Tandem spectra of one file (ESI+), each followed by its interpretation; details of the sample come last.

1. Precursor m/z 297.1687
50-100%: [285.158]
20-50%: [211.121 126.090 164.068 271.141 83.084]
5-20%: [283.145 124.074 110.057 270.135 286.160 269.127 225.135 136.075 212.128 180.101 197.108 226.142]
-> Low-mass fragments fit 83.084 C6H11+. No formula scored well. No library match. Elutes at 4.1 min.

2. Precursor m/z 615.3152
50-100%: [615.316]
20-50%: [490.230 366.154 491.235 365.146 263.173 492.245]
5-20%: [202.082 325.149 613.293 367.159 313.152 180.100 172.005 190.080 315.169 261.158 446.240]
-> No formula scored well. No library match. Elutes at 4.1 min.

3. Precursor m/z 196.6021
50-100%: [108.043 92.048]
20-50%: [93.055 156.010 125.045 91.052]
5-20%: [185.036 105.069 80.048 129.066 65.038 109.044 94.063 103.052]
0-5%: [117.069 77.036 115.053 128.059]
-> No formula scored well. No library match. Elutes at 4.0 min.

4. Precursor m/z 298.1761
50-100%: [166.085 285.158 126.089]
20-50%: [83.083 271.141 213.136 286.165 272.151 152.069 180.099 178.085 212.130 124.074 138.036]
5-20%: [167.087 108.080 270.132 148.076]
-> Low-mass fragments fit 108.080 C7H10N+. No formula scored well. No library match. Elutes at 4.1 min.

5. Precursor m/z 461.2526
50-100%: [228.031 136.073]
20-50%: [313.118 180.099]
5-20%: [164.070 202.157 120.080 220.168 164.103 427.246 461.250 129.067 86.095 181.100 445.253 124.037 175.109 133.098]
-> Low-mass fragments fit 120.080 C8H10N+, 86.095 C5H12N+. Often a marker: 120.080 (phenylalanine immonium); isomers are possible. Ranked ion formulas (unconfirmed): C27H33N4O3+, score 0.10. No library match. Elutes at 4.2 min.

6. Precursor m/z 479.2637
50-100%: [247.167 [C16H23O2+] 99.042 [C5H7O2+]]
20-50%: [461.253 407.220 [C26H31O4+ (H8O4 lost)] 425.232 225.125 [C16H17O+] 323.161 383.220 [C24H31O4+ (C2H8O4 lost)] 197.132 [C15H17+] 207.136 [C13H19O2+] 365.209 [C24H29O3+ (C2H10O5 lost)] 145.098 183.114 [C14H15+] 229.157 [C16H21O+] 205.120 [C13H17O2+] 187.110 [C13H15O+] 185.130 [C14H17+] 283.167 [C19H23O2+ (C7H16O6 lost)]]
-> Ion C26H39O8+, likely [M+H]+ of C26H38O8; structure open. Confidence 0.81. Elutes at 4.2 min.
Candidates for C26H38O8 [M+H]+, with the chance of each: C=C1CC2C(C)(CCC(=O)O)C(C(C)(C)O)CCC2(C)C2C(=O)OC(C)(C(=O)OC)C(=O)C12C: 0.18; C=C1CC2C(C)(CCC(=O)O)C(C(C)(C)O)CCC2(C)C2(C(=O)OC)C(=O)C(C)(O)C(=O)C12C: 0.04; not listed: 0.78

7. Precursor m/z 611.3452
50-100%: [468.248 563.286 593.335 359.161 [C24H23O3+] 466.234 [C31H32NO3+ (C2H15N3O4 lost)] 594.331 344.173 [C22H22N3O+]]
20-50%: [485.248 [C28H37O7+ (C5H10N4 lost)] 180.100 [C10H14NO2+] 360.164 564.290 507.263 469.250 448.260 [C32H34NO+ (CH13N3O6 lost)] 467.236 591.315]
5-20%: [404.191 [C24H26N3O3+] 343.161 [C19H23N2O4+]]
-> Ion C33H47N4O7+, likely [M+H]+ of C33H46N4O7; structure open. Likely class: Tetrapyrroles and derivatives. A better scan would help confirm this. Confidence 0.83. Elutes at 4.0 min.
Candidates for C33H46N4O7 [M+H]+, with the chance of each: CCC1C(C=C2NC(Cc3[nH]c(CC4NC(=O)C(C(C)O)=C4C)c(C)c3CCC(=O)O)=C(CCC(=O)O)C2C)NC(=O)C1C: 0.06; CC=C1C(O)NC(Cc2[nH]c(C=c3[nH]c(=C(O)C4NC(=O)C(C)C4CC)c(C)c3CCC(=O)O)c(CCC(=O)O)c2C)C1C: 0.04; not listed: 0.90

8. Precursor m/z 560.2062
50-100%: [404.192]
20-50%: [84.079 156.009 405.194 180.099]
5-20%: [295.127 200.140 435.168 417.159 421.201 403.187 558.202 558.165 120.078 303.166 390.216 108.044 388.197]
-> Low-mass fragments fit 108.044 C6H6NO+, 84.079 C5H10N+. Often a marker: 84.079 (lysine or pipecolate immonium); isomers are possible. No formula scored well. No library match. Elutes at 4.0 min.

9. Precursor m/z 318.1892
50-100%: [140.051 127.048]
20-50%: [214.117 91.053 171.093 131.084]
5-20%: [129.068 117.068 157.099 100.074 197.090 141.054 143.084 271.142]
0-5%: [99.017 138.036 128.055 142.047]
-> Low-mass fragments fit 157.099 C12H13+, 131.084 C10H11+. No formula scored well. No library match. Elutes at 4.2 min.

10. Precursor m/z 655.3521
50-100%: [655.351 [C30H55O15+ (precursor)]]
5-20%: [652.345 652.844 133.084 [C6H13O3+]]
0-5%: [653.347 437.234 [C20H37O10+] 89.058 [C4H9O2+] 393.209 [C18H33O9+] 305.156 [C14H25O7+] 177.112 [C8H17O4+] 481.260 [C22H41O11+ (C8H14O4 lost)] 261.131 [C12H21O6+] 349.184 [C16H29O8+] 180.098 653.846 525.287 [C24H45O12+ (C6H10O3 lost)] 155.067 199.094 [C10H15O4+]]
-> Tentative composition C30H55O15+. A better scan would help confirm this. Confidence 0.75. Elutes at 3.9 min.

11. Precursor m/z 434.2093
50-100%: [198.020 [C8H8NO3S+]]
20-50%: [134.058 [C8H8NO+]]
5-20%: [283.111 108.043 [C6H6NO+] 199.023 229.093 [C13H13N2O2+] 120.078 [C8H10N+] 150.052 [C8H8NO2+] 200.016 [C11H6NOS+] 162.065 [C8H8N3O+]]
0-5%: [135.061 434.210 [C22H32N3O4S+ (precursor)] 129.067 114.113 156.010 [C6H6NO2S+] 200.140 [C14H18N+] 191.083 146.095]
-> Likely CC(=O)Nc1ccc(S(=O)(=O)N(CC(C)C)CC(O)C(N)Cc2ccccc2)cc1 (C22H31N3O4S, [M+H]+). Likely class: Benzene and substituted derivatives. Confidence 0.76. Elutes at 4.0 min.
Candidates for C22H31N3O4S [M+H]+, with the chance of each: CC(=O)Nc1ccc(S(=O)(=O)N(CC(C)C)CC(O)C(N)Cc2ccccc2)cc1: 0.76; not listed: 0.24

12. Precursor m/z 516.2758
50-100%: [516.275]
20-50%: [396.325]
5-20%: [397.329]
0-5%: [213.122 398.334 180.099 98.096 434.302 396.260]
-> Tentative composition C27H43NNaO5S+. Another ion of the same compound would help confirm this. Elutes at 4.2 min.

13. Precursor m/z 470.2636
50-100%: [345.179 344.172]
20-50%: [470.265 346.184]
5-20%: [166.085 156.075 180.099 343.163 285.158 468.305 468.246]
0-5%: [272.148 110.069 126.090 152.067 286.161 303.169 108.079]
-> Ranked ion formulas (unconfirmed): C26H36N3O5+, score 0.14. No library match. Elutes at 3.9 min.

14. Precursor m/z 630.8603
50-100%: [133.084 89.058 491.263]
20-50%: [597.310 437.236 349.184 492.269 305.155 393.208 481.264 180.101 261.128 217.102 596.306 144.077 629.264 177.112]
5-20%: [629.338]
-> Low-mass fragments fit 89.058 C4H9O2+. Often a marker: 89.058 (polyethylene glycol unit); isomers are possible. No formula scored well. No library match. Elutes at 3.9 min.

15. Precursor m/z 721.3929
50-100%: [721.391 [C43H53N4O6+ (precursor)]]
5-20%: [473.215 472.209 718.384 718.884 133.085]
0-5%: [598.302 474.220 177.110 481.262 569.319 437.239 [C26H33N2O4+] 597.292 525.290 305.155 719.381 393.208 [C19H29N4O5+] 599.308]
-> Tentative composition C43H53N4O6+. A better scan would help confirm this. Confidence 0.73. Elutes at 4.0 min.

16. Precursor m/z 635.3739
50-100%: [465.285 448.259]
20-50%: [449.262 466.289]
5-20%: [361.190 214.117 [C9H16N3O3+] 197.090 [C9H13N2O3+] 447.274 635.372 [C35H51N6O3S+ (precursor)] 127.048 [C5H7N2O2+]]
0-5%: [450.266 467.291 100.074 362.193 171.093 252.173 131.083 378.217]
-> Likely CC(C)c1nc(CN(C)C(=O)NC(CCN2CCOCC2)C(=O)NC(CCC(N)Cc2ccccc2)Cc2ccccc2)cs1 (C35H50N6O3S, [M+H]+). Likely class: Carboxylic acids and derivatives. Confidence 0.77. Elutes at 4.2 min.
Candidates for C35H50N6O3S [M+H]+, with the chance of each: CC(C)c1nc(CN(C)C(=O)NC(CCN2CCOCC2)C(=O)NC(CCC(N)Cc2ccccc2)Cc2ccccc2)cs1: 0.77; not listed: 0.23

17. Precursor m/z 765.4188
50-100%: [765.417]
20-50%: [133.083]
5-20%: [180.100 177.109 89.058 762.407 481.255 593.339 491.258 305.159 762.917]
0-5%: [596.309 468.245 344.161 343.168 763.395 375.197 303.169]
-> Low-mass fragments fit 89.058 C4H9O2+. Often a marker: 89.058 (polyethylene glycol unit); isomers are possible. No formula scored well. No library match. Elutes at 4.1 min.

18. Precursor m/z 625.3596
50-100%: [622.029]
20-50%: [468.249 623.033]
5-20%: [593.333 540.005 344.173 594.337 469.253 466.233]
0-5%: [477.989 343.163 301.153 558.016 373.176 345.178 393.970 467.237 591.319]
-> The ion is C34H49N4O7+. A better scan would help confirm this. Some main peaks are unassigned, so the spectrum may be mixed. Elutes at 4.1 min.

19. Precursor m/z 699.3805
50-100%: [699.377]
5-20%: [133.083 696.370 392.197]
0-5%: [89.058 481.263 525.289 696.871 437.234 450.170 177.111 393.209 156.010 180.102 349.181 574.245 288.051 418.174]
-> Low-mass fragments fit 89.058 C4H9O2+. Often a marker: 89.058 (polyethylene glycol unit); isomers are possible. No formula scored well. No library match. Elutes at 4.0 min.

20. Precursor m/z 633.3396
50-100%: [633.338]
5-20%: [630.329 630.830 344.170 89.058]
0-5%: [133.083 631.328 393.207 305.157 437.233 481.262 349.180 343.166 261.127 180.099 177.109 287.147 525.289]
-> Low-mass fragments fit 89.058 C4H9O2+. Often a marker: 89.058 (polyethylene glycol unit); isomers are possible. No formula scored well. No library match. Elutes at 3.9 min.

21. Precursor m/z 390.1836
50-100%: [156.009 [C6H6NO2S+]]
20-50%: [108.043 [C6H6NO+]]
5-20%: [120.079 [C8H10N+] 92.047 [C6H6N+] 200.142 [C14H18N+ (C6H10N2O3S lost)] 125.105 [C7H13N2+] 140.014 129.067 157.011 268.115 [C17H18NS+ (C3H10N2O3 lost)]]
0-5%: [198.128 [C11H20NS+ (C9H8N2O3 lost)] 134.092 150.089 [C9H12NO+] 146.097 239.082 [C11H15N2O2S+ (C9H13NO lost)] 144.078 180.098 139.039]
-> Tentative composition C20H28N3O3S+. Likely class: Benzene and substituted derivatives. Confidence 0.56. Elutes at 3.8 min.
Candidates for C20H27N3O3S [M+H]+, with the chance of each: CC(C)CN(CC(=O)C(N)Cc1ccccc1)S(=O)(=O)c1ccc(N)cc1 (in silico): 0.12; not listed: 0.88

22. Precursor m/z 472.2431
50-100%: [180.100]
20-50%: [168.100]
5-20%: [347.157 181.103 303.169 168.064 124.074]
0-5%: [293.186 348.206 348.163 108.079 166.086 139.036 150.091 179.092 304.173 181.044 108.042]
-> Ranked ion formulas (unconfirmed): C25H34N3O6+, score 0.11. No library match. Elutes at 4.1 min.

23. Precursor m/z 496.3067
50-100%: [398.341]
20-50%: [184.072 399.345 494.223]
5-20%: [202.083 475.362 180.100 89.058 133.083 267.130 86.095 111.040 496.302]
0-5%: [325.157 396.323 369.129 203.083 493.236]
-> Low-mass fragments fit 89.058 C4H9O2+, 86.095 C5H12N+. No formula scored well. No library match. Elutes at 4.1 min.

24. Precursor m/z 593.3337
50-100%: [344.172 [C22H22N3O+] 343.164]
20-50%: [593.334 [C33H45N4O6+ (precursor)] 345.175 468.249 [C31H34NO3+ (C2H11N3O3 lost)]]
5-20%: [469.255 [C28H37O6+ (C5H8N4 lost)] 470.259]
0-5%: [346.178 591.318]
-> Ion C33H45N4O6+, likely [M+H]+ of C33H44N4O6; structure open. Likely class: Tetrapyrroles and derivatives. Confidence 0.74. Elutes at 4.1 min.
Candidates for C33H44N4O6 [M+H]+, with the chance of each: CCC1=C(C)C(Cc2[nH]c(C=C3N=C(CC4NC(=O)C(C)C4CC)C(C)=C3CCC(=O)O)c(CCC(=O)O)c2C)NC1=O (in silico): 0.16; not listed: 0.84

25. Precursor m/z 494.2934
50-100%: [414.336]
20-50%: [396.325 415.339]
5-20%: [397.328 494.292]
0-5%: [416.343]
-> Tentative composition C27H44NO5S+. A better scan would help confirm this. Elutes at 4.2 min.

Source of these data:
Organism: Homo sapiens
Acquired on: maXis
Preparation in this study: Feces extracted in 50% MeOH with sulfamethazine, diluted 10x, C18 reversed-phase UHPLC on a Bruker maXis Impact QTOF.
This injection: extract: 50% methanol; method: C18 RP-UHPLC, Bruker maXis Impact; material: feces; treatment: no buffer; clinical group: HIV infection with opioid and methamphetamine addiction
Dataset: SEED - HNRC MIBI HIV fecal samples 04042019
